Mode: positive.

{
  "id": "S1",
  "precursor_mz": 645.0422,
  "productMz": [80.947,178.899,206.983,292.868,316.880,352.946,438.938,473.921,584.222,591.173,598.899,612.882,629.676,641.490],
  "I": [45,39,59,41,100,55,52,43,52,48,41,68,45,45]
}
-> Reads as inorganic or metal-containing ion. Confidence 0.65. Observed at 1.1 min.

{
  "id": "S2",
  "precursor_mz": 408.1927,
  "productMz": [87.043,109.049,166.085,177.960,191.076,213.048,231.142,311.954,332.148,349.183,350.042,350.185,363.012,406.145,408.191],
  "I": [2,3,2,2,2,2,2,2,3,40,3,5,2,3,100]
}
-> Low-mass fragments fit 109.049 C3H9O4+, 87.043 C4H7O2+. Observed at 2.5 min.

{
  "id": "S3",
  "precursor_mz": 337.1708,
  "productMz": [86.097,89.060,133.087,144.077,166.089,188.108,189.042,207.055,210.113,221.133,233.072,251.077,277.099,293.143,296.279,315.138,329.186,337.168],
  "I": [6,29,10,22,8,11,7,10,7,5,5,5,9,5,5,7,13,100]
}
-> Low-mass fragments fit 89.060 C4H9O2+, 86.097 C5H12N+. Observed at 3.0 min.

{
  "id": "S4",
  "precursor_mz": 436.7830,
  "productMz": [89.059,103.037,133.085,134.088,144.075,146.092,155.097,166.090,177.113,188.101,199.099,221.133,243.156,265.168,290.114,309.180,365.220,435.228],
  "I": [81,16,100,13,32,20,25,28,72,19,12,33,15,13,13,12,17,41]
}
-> Low-mass fragments fit 89.059 C4H9O2+. Observed at 3.3 min.

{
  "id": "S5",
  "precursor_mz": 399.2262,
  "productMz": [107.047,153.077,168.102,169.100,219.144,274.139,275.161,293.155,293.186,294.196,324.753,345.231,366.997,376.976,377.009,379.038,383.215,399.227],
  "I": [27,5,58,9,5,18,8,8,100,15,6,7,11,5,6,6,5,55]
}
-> Best ion formula, uncertain: C23H31N2O4+. This scan alone may not settle the call. Confidence 0.72. Observed at 4.0 min.
Peak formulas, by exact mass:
  399.227 precursor
  294.196 C21H26O+•
  293.186 C16H25N2O3+ loss of C7H6O
  293.155 C20H21O2+ loss of C3H10N2O2
  169.100 C13H13+
  168.102 C9H14NO2+

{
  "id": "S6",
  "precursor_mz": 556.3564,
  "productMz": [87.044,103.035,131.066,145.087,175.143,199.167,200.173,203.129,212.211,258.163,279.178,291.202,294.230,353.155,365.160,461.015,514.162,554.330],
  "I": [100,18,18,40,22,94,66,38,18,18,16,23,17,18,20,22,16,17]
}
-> Low-mass fragments fit 87.044 C4H7O2+. Observed at 5.6 min.

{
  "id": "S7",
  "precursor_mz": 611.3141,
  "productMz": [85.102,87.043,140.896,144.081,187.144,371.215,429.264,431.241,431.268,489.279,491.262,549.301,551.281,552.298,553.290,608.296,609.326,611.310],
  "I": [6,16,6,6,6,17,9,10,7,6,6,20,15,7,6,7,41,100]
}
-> Low-mass fragments fit 144.081 C10H10N+, 85.102 C6H13+. Observed at 5.9 min.

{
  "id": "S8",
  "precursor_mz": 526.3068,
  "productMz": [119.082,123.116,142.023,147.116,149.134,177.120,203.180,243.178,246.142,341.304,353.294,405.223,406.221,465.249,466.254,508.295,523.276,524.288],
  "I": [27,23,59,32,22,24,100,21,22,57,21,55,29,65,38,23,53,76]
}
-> Precursor loses H2O to 508.295. Low-mass fragments fit 147.116 C11H15+, 123.116 C9H15+. Observed at 6.0 min.

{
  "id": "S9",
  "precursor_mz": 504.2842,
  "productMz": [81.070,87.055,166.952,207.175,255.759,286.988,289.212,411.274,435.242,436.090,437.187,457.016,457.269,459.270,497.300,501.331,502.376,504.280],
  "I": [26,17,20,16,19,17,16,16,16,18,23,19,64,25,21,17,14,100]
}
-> Low-mass fragments fit 87.055 C3H7N2O+, 81.070 C6H9+. Observed at 10.3 min.

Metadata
Sample origin: Homo sapiens
MS platform: maXis impact HD
Study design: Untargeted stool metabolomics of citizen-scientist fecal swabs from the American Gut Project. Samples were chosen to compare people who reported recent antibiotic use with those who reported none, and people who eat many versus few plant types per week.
Extract: 90% ethanol-water
Material: stool (fecal swab)
Method: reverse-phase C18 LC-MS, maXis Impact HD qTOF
Project: American Gut Phase 1 - Metabolomics
Tags: human, stool, fecal, metabolome
